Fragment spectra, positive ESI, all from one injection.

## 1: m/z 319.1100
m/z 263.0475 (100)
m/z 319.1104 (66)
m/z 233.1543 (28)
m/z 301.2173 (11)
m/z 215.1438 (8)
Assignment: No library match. Ranked ion formulas (unconfirmed): C17H20O4P+ 0.62. If right, neutral C17H19O4P, [M+H]+. Under C17H20O4P+: main product ions: 263.0475 C13H12O4P+, 215.1438 C15H19O+. Precursor loses C4H8 to 263.0475. RT 343 s.

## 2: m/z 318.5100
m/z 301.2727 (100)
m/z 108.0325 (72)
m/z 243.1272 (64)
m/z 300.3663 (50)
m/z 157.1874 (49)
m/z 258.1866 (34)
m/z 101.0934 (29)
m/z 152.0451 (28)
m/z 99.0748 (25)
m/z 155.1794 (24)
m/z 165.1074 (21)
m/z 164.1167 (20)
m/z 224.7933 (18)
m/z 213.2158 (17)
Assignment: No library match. No confident formula. RT 666 s.

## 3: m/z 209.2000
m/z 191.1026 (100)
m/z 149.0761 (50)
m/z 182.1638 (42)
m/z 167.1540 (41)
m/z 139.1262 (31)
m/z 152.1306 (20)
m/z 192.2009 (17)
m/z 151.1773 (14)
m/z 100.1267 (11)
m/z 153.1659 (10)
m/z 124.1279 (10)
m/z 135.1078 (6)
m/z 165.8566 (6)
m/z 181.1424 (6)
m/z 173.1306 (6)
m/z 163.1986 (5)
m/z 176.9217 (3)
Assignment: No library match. No confident formula. Precursor loses C3H6 to 167.1540. Small ions: 167.1540 C10H19N2+. RT 848 s.

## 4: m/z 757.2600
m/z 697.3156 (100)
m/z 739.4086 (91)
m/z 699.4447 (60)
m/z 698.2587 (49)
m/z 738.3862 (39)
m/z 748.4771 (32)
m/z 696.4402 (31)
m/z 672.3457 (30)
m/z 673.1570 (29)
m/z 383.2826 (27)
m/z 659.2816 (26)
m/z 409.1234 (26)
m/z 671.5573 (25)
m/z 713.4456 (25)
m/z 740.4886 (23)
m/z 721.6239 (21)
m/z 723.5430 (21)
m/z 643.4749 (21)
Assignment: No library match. No confident formula. Precursor loses H3PO4 to 659.2816. RT 909 s.

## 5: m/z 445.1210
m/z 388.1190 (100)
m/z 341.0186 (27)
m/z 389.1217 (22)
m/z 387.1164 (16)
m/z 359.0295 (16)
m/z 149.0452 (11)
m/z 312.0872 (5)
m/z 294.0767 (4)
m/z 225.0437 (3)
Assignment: Reads as metal adduct ion. (p = 0.52). RT 977 s.

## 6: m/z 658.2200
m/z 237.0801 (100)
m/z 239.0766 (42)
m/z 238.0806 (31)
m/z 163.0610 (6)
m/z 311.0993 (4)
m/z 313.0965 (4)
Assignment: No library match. Ranked ion formulas (unconfirmed): C33H37N3NaO8S+ 0.22. RT 989 s.

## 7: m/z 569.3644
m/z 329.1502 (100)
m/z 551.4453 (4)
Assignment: Best ion formula, uncertain: C30H58KO5S+. This ion alone may not settle the call. RT 994 s.

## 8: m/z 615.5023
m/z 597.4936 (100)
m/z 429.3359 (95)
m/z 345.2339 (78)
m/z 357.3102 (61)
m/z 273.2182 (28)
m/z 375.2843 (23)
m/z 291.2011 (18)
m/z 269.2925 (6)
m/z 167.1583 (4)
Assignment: Ion formula C36H71O5S+; adduct and structure open. A better scan would help confirm this. RT 1337 s.

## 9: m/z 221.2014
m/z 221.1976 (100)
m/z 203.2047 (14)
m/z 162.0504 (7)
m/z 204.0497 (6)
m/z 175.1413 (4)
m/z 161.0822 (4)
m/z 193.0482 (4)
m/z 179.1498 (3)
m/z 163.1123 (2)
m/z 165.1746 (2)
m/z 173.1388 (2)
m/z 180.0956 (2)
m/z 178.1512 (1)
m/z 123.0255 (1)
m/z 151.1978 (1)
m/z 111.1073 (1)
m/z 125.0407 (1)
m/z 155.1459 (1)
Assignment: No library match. No confident formula. RT 1425 s.

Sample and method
Organism: Homo sapiens
MS platform: LTQ Velos ETD
Clinical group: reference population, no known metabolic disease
Material: cerebrospinal fluid
Method: LC-MS/MS lipidomics, positive mode
Data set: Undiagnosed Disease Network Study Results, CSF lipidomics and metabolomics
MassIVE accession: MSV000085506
